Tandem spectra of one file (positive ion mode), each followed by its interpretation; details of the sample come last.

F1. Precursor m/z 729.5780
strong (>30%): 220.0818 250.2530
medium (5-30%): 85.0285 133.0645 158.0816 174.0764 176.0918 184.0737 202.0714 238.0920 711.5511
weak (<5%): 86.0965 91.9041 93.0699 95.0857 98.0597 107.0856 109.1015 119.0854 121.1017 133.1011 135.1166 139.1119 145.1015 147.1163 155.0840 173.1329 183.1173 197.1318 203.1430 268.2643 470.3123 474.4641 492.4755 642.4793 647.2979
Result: Low-mass fragments fit 158.0816 C7H12NO3+, 85.0285 C4H5O2+. Formula: undetermined. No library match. Eluted at 7.8 min.

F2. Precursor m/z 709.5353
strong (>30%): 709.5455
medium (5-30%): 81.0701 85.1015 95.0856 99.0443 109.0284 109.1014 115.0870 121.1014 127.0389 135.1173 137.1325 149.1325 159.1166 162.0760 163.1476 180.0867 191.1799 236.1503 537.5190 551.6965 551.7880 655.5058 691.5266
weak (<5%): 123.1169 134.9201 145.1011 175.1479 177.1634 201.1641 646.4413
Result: Tentative composition C38H74N2NaO8+. Another ion of the same compound would help confirm this. Eluted at 7.9 min.
Assigned peaks: 81.0701 = C6H9+ | 85.1015 = C6H13+ | 95.0856 = C7H11+ | 99.0443 = C5H7O2+ | 109.0284 = C6H5O2+ | 109.1014 = C8H13+ | 115.0870 = C5H11N2O+ | 121.1014 = C9H13+ | 123.1169 = C9H15+ | 127.0389 = C6H7O3+ | 135.1173 = C10H15+ | 137.1325 = C10H17+ | 145.1011 = C11H13+ | 149.1325 = C11H17+ | 159.1166 = C12H15+ | 162.0760 = C6H12NO4+ | 163.1476 = C12H19+ | 175.1479 = C13H19+ | 177.1634 = C13H21+ | 180.0867 = C6H14NO5+ | 191.1799 = C14H23+ | 201.1641 = C15H21+ | 236.1503 = C10H22NO5+ | 691.5266 = C38H72N2NaO7+

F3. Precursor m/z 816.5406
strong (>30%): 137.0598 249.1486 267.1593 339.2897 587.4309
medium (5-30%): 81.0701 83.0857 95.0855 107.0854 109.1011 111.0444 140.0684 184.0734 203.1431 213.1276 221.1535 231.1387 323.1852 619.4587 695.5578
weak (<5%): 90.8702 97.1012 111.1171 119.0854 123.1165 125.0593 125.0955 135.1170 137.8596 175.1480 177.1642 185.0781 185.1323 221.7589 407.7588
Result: Low-mass fragments fit 111.0444 C6H7O2+, 109.1011 C8H13+, 107.0854 C8H11+, 95.0855 C7H11+, 83.0857 C6H11+, 81.0701 C6H9+. Formula: undetermined. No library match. Eluted at 8.0 min.

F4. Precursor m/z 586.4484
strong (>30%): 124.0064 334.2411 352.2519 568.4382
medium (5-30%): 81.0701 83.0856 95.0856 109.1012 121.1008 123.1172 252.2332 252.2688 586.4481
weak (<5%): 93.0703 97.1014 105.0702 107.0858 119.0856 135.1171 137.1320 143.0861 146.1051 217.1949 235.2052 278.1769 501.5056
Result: Ion C33H64NO5S+, likely [M+H]+ of C33H63NO5S; structure open. Class: Fatty Acyls. Eluted at 8.0 min.
Structure candidates for C33H63NO5S [M+H]+, most likely first: CCCC=CCC=CCCCCCCCC(=O)NC(CS(=O)(=O)O)C(O)CCCCCCCCCCCCCC 0.30 | other 0.70
Assigned peaks: 81.0701 = C6H9+ | 83.0856 = C6H11+ | 95.0856 = C7H11+ | 109.1012 = C8H13+ | 121.1008 = C9H13+ | 123.1172 = C9H15+ | 124.0064 = C2H6NO3S+ | 252.2332 = C16H30NO+ | 252.2688 = C17H34N+ | 334.2411 = C17H36NO3S+ | 352.2519 = C17H38NO4S+ | 568.4382 = C33H62NO4S+ | 586.4481 = C33H64NO5S+ (precursor)

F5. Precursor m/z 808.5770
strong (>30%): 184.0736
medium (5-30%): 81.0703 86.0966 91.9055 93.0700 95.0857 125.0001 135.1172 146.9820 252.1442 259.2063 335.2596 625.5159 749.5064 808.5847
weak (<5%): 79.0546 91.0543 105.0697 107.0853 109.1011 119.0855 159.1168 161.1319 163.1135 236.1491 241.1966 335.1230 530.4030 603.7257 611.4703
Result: Losses from the precursor: C3H9N to 749.5064. Low-mass fragments fit 135.1172 C10H15+, 95.0857 C7H11+, 93.0700 C7H9+, 86.0966 C5H12N+, 81.0703 C6H9+. Formula: undetermined. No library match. Eluted at 7.8 min.

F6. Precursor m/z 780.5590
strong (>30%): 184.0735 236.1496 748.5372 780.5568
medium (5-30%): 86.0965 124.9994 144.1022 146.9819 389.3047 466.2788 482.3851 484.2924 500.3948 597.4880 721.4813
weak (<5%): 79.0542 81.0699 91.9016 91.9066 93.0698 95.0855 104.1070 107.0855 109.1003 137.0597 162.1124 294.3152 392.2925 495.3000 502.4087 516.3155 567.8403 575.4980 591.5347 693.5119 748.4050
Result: Tentative composition C44H79NO8P+. A better scan would help confirm this. Eluted at 8.1 min.
Assigned peaks: 86.0965 = C5H12N+ | 124.9994 = C2H6O4P+ | 137.0597 = C8H9O2+ | 144.1022 = C7H14NO2+ | 184.0735 = C5H15NO4P+ | 236.1496 = C10H22NO5+ | 389.3047 = C25H41O3+ | 482.3851 = C28H52NO5+ | 721.4813 = C41H70O8P+ | 780.5568 = C44H79NO8P+ (precursor)

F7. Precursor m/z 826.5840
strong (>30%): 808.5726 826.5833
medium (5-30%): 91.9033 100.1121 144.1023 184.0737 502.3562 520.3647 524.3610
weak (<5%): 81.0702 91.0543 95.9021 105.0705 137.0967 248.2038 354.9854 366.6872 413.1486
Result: Losses from the precursor: H2O to 808.5726. Low-mass fragments fit 144.1023 C7H14NO2+, 100.1121 C6H14N+. Formula: undetermined. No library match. Eluted at 8.1 min.

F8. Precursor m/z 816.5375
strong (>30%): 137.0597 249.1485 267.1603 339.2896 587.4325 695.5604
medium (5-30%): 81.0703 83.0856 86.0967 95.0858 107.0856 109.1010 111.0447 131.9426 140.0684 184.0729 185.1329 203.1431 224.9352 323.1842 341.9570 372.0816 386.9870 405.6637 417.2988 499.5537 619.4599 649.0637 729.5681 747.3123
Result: Low-mass fragments fit 111.0447 C6H7O2+, 109.1010 C8H13+, 107.0856 C8H11+, 95.0858 C7H11+, 86.0967 C5H12N+, 83.0856 C6H11+, 81.0703 C6H9+. Formula: undetermined. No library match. Eluted at 8.1 min.

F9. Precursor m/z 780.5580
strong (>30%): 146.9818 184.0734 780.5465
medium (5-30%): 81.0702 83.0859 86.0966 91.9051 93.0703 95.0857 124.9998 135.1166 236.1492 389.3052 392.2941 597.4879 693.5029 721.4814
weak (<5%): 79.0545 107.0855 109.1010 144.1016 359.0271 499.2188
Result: Likely the lipid PC 36:5 (C44H78NO8P, [M+H]+). Eluted at 7.9 min.
Assigned peaks: 79.0545 = C6H7+ | 81.0702 = C6H9+ | 83.0859 = C6H11+ | 86.0966 = C5H12N+ | 93.0703 = C7H9+ | 95.0857 = C7H11+ | 124.9998 = C2H6O4P+ | 135.1166 = C10H15+ | 144.1016 = C7H14NO2+ | 184.0734 = C5H15NO4P+ | 236.1492 = C10H22NO5+ | 389.3052 = C25H41O3+ | 721.4814 = C41H70O8P+ | 780.5465 = C44H79NO8P+ (precursor)

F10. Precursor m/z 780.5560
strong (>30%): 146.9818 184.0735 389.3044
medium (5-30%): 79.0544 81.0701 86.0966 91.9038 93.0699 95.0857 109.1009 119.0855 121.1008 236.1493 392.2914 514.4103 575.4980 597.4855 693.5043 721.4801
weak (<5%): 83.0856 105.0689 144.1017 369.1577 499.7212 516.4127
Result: Likely the lipid PC 36:5 (C44H78NO8P, [M+H]+). Eluted at 7.9 min.
Assigned peaks: 79.0544 = C6H7+ | 81.0701 = C6H9+ | 86.0966 = C5H12N+ | 93.0699 = C7H9+ | 95.0857 = C7H11+ | 109.1009 = C8H13+ | 119.0855 = C9H11+ | 121.1008 = C9H13+ | 144.1017 = C7H14NO2+ | 184.0735 = C5H15NO4P+ | 236.1493 = C10H22NO5+ | 389.3044 = C25H41O3+ | 392.2914 = C20H43NO4P+ | 721.4801 = C41H70O8P+

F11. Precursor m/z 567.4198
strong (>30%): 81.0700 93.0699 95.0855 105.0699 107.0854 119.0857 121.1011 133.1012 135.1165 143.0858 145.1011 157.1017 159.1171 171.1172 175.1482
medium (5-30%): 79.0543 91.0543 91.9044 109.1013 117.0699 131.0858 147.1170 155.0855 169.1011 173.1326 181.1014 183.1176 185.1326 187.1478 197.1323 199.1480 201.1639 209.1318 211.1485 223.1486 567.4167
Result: Ion C40H55O2+, likely [M+H]+ of C40H54O2; structure open. Class: Prenol lipids. Eluted at 8.0 min.
Assigned peaks: 79.0543 = C6H7+ | 81.0700 = C6H9+ | 91.0543 = C7H7+ | 93.0699 = C7H9+ | 95.0855 = C7H11+ | 105.0699 = C8H9+ | 107.0854 = C8H11+ | 109.1013 = C8H13+ | 117.0699 = C9H9+ | 119.0857 = C9H11+ | 121.1011 = C9H13+ | 131.0858 = C10H11+ | 133.1012 = C10H13+ | 135.1165 = C10H15+ | 143.0858 = C11H11+ | 145.1011 = C11H13+ | 147.1170 = C11H15+ | 155.0855 = C12H11+ | 157.1017 = C12H13+ | 159.1171 = C12H15+ | 169.1011 = C13H13+ | 171.1172 = C13H15+ | 173.1326 = C13H17+ | 175.1482 = C13H19+ | 181.1014 = C14H13+ | 183.1176 = C14H15+ | 185.1326 = C14H17+ | 187.1478 = C14H19+ | 197.1323 = C15H17+ | 199.1480 = C15H19+ | 201.1639 = C15H21+ | 209.1318 = C16H17+ | 211.1485 = C16H19+ | 223.1486 = C17H19+ | 567.4167 = C40H55O2+ (precursor)

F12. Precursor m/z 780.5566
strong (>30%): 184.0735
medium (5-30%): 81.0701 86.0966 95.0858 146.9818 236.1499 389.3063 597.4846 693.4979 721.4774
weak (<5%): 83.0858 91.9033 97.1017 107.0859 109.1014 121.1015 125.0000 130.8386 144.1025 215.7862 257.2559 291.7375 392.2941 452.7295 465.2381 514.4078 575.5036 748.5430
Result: Likely the lipid PC 36:5 (C44H78NO8P, [M+H]+). Eluted at 8.0 min.
Assigned peaks: 81.0701 = C6H9+ | 86.0966 = C5H12N+ | 95.0858 = C7H11+ | 109.1014 = C8H13+ | 184.0735 = C5H15NO4P+ | 236.1499 = C10H22NO5+ | 389.3063 = C25H41O3+ | 575.5036 = C37H67O4+ | 597.4846 = C32H70O7P+ | 721.4774 = C41H70O8P+

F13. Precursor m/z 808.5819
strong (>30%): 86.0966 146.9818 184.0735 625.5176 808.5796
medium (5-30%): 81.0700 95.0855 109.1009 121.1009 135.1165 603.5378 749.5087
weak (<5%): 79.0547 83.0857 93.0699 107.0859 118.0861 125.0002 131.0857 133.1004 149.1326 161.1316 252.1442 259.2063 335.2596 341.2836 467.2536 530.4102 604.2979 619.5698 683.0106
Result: Tentative composition C44H84NNaO8P+. Eluted at 7.8 min.
Assigned peaks: 81.0700 = C6H9+ | 86.0966 = C5H12N+ | 93.0699 = C7H9+ | 95.0855 = C7H11+ | 109.1009 = C8H13+ | 121.1009 = C9H13+ | 135.1165 = C10H15+ | 146.9818 = C2H5NaO4P+ | 335.2596 = C21H35O3+ | 749.5087 = C41H75NaO8P+ | 808.5796 = C44H84NNaO8P+ (precursor)

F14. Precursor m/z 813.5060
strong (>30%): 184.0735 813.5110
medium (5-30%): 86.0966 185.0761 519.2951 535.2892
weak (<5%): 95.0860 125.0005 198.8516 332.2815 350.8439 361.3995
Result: Low-mass fragments fit 95.0860 C7H11+, 86.0966 C5H12N+. Formula: undetermined. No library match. Eluted at 7.8 min.

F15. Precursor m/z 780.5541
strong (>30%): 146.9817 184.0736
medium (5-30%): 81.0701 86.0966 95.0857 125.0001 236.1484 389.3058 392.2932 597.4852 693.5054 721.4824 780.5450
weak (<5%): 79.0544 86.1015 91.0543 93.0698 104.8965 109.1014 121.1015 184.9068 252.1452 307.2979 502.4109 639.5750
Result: Likely the lipid PC 36:5 (C44H78NO8P, [M+H]+). Eluted at 8.0 min.
Assigned peaks: 81.0701 = C6H9+ | 86.0966 = C5H12N+ | 93.0698 = C7H9+ | 95.0857 = C7H11+ | 109.1014 = C8H13+ | 125.0001 = C2H6O4P+ | 184.0736 = C5H15NO4P+ | 236.1484 = C10H22NO5+ | 389.3058 = C25H41O3+ | 721.4824 = C41H70O8P+

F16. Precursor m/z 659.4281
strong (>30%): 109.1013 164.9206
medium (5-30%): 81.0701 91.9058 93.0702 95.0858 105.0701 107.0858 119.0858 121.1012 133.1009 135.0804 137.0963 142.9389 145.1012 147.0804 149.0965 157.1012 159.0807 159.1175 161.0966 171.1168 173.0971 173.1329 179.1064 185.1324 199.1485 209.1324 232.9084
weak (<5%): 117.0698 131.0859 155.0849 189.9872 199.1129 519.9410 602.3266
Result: Tentatively Fucoxanthin, CC(=O)OC1CC(C)(C)C(=C=CC(C)=CC=CC(C)=CC=CC=C(C)C=CC=C(C)C(=O)CC23OC2(C)CC(O)CC3(C)C)C(C)(O)C1 (C42H58O6, [M+H]+). Class: Prenol lipids. Eluted at 7.8 min.
Structure candidates for C42H58O6 [M+H]+, most likely first: Fucoxanthin, CC(=O)OC1CC(C)(C)C(=C=CC(C)=CC=CC(C)=CC=CC=C(C)C=CC=C(C)C(=O)CC23OC2(C)CC(O)CC3(C)C)C(C)(O)C1 0.61 | other 0.39
Assigned peaks: 81.0701 = C6H9+ | 93.0702 = C7H9+ | 95.0858 = C7H11+ | 105.0701 = C8H9+ | 107.0858 = C8H11+ | 109.1013 = C8H13+ | 117.0698 = C9H9+ | 119.0858 = C9H11+ | 121.1012 = C9H13+ | 131.0859 = C10H11+ | 133.1009 = C10H13+ | 135.0804 = C9H11O+ | 137.0963 = C9H13O+ | 145.1012 = C11H13+ | 147.0804 = C10H11O+ | 149.0965 = C10H13O+ | 155.0849 = C12H11+ | 157.1012 = C12H13+ | 159.0807 = C11H11O+ | 159.1175 = C12H15+ | 161.0966 = C11H13O+ | 171.1168 = C13H15+ | 173.0971 = C12H13O+ | 173.1329 = C13H17+ | 179.1064 = C11H15O2+ | 185.1324 = C14H17+ | 199.1129 = C14H15O+ | 199.1485 = C15H19+ | 209.1324 = C16H17+

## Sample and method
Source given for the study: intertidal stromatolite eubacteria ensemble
Instrument: Q Exactive
Preparation in this study: Stromatolite extracts and Combiflash C18 fractions analysed by LC-MS/MS on a Q Exactive.
Setting: intertidal pool
Material: stromatolite
Flag: 3
Data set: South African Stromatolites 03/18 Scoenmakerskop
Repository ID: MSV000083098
